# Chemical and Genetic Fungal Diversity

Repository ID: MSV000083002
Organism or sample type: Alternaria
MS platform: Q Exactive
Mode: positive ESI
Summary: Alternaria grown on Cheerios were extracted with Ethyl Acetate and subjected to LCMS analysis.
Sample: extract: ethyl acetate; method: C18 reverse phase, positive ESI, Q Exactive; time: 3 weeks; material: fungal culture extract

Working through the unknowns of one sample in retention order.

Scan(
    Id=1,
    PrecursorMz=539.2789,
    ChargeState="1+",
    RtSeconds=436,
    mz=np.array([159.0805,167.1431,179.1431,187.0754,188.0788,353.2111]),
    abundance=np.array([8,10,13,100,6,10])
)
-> Candidate ion formulas, none certain: C27H43N2O7S+, score 0.63. Assuming C27H43N2O7S+: fragment formulas: 187.0754 C12H11O2+, 179.1431 C12H19O+, 167.1431 C11H19O+, 159.0805 C11H11O+. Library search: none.

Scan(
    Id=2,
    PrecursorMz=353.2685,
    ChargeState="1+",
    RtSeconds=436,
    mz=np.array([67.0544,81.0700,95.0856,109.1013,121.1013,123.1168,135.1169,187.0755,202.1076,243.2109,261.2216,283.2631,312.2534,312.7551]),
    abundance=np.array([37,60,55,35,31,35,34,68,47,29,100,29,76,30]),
    label=["C5H7+","C6H9+","C7H11+","C8H13+","C9H13+","C9H15+","C10H15+","","","C18H27+","C18H29O+","C18H35O2+","",""]
)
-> A weak lead: MG 18:3, C21H36O4, [M+H]+.

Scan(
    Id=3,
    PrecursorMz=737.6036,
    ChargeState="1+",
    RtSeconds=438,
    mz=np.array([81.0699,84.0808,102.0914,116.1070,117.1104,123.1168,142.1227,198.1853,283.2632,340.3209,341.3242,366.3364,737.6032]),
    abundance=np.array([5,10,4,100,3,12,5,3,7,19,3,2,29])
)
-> Candidate ion formulas, none certain: C43H81N2O7+, score 0.83. Assuming C43H81N2O7+: fragment formulas: 340.3209 C21H42NO2+, 283.2632 C18H35O2+, 142.1227 C8H16NO+, 123.1168 C9H15+, 116.1070 C6H14NO+, 84.0808 C5H10N+, 81.0699 C6H9+. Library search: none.
